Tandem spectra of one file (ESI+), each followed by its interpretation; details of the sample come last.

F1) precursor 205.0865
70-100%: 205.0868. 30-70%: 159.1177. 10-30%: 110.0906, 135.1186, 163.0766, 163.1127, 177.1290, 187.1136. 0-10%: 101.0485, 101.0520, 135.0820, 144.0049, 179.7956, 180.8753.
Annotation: Tentative composition C12H13O3+. This scan alone may not settle the call. Observed at 354 s.

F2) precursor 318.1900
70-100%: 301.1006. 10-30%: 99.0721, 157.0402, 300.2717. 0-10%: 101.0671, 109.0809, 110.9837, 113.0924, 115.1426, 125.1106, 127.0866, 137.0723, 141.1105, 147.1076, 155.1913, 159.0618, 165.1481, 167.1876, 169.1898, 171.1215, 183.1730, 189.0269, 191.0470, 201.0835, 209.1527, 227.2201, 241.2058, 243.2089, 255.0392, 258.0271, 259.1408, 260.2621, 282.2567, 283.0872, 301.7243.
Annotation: The ion is C15H28NO6+. This scan alone may not settle the call. Some main peaks are unassigned, so the spectrum may be mixed. Observed at 347 s.

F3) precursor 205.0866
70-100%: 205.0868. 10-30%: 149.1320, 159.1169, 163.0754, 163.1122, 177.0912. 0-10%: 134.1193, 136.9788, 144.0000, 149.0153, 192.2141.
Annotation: Tentative composition C12H13O3+. This scan alone may not settle the call. Observed at 397 s.

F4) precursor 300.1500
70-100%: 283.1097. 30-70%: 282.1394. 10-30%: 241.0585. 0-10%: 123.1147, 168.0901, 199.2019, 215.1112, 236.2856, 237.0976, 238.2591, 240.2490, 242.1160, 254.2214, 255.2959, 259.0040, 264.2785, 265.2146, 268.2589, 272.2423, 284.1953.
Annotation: Losses from the precursor: H2O to 282.1394. Formula candidates: C14H23ClN3O2+, score 0.14. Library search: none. Observed at 384 s.

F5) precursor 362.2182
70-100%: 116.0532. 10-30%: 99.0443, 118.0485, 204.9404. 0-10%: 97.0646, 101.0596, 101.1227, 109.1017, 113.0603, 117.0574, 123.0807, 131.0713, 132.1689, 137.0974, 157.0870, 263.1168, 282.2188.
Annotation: Tentative composition C17H32NO7+. The call may need more than this one scan. Some main peaks are unassigned, so the spectrum may be mixed. Observed at 378 s.

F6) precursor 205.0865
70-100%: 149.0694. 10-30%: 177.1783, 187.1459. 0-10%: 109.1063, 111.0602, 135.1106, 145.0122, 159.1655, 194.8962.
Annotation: Tentative composition C12H13O3+. This scan alone may not settle the call. Some main peaks are unassigned, so the spectrum may be mixed. Observed at 387 s.

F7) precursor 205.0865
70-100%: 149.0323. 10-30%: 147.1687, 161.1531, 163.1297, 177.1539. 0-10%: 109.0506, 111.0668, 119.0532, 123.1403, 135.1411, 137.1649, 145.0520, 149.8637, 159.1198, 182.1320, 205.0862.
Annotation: Tentative composition C12H13O3+. This scan alone may not settle the call. Some main peaks are unassigned, so the spectrum may be mixed. Observed at 377 s.

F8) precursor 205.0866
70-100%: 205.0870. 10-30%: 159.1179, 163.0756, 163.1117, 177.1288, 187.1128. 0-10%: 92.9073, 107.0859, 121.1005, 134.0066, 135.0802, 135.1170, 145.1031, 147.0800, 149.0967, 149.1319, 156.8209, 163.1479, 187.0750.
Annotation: Tentative composition C12H13O3+. This scan alone may not settle the call. Observed at 366 s.

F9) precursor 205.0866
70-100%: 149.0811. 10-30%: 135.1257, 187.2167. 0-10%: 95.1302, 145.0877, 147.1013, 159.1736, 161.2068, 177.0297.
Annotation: Tentative composition C12H13O3+. This scan alone may not settle the call. Some main peaks are unassigned, so the spectrum may be mixed. Observed at 397 s.

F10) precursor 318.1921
70-100%: 99.0441 [C5H7O2+]. 30-70%: 97.0648 [C6H9O+], 115.0756 [C6H11O2+], 157.0864 [C8H13O3+]. 10-30%: 101.0600 [C5H9O2+]. 0-10%: 95.0857 [C7H11+], 109.0647 [C7H9O+], 109.1012 [C8H13+], 113.0603 [C6H9O2+], 113.9029, 116.1549, 123.0807 [C8H11O+], 136.1150, 138.0332, 139.0760, 141.0579, 143.0703 [C7H11O3+], 145.0493 [C6H9O4+], 169.0867 [C9H13O3+], 257.9705, 283.1174, 296.8165, 300.2011, 318.1880 [precursor].
Annotation: C15H28NO6+; most likely C15H24O6 as [M+NH4]+. No structure assigned. This scan alone may not settle the call. Estimated probability 0.85. Observed at 368 s.

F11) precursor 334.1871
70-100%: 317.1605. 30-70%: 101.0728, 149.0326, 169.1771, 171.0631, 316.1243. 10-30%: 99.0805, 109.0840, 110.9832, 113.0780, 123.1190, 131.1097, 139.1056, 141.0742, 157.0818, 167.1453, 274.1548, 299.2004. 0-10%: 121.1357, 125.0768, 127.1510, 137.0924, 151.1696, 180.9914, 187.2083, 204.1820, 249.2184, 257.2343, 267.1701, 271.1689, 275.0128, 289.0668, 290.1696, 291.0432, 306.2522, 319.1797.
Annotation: Losses from the precursor: NH3 to 317.1605, C8H13NO5 to 131.1097. Formula: undetermined. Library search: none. Observed at 356 s.

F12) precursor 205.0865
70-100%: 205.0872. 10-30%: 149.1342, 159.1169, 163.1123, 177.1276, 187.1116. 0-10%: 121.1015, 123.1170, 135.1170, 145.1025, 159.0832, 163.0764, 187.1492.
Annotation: Tentative composition C12H13O3+. This scan alone may not settle the call. Observed at 376 s.

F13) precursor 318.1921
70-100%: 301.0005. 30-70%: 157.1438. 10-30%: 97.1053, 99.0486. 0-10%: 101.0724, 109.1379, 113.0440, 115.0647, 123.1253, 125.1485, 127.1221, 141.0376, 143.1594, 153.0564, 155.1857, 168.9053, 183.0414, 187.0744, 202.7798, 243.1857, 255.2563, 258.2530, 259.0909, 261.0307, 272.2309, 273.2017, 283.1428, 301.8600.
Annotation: The ion is C15H28NO6+. This scan alone may not settle the call. Some main peaks are unassigned, so the spectrum may be mixed. Observed at 369 s.

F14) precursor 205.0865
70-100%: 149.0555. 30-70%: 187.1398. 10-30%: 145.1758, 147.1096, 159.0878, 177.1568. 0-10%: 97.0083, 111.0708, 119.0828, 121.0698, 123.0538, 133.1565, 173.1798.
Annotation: Tentative composition C12H13O3+. This scan alone may not settle the call. Some main peaks are unassigned, so the spectrum may be mixed. Observed at 355 s.

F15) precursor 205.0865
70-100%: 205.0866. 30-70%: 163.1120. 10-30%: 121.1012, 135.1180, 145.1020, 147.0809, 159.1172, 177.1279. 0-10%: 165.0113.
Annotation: Tentative composition C12H13O3+. This scan alone may not settle the call. Observed at 387 s.

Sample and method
MS platform: LTQ Velos ETD
Method: LC-MS/MS lipidomics, positive mode
Run type: blank
Data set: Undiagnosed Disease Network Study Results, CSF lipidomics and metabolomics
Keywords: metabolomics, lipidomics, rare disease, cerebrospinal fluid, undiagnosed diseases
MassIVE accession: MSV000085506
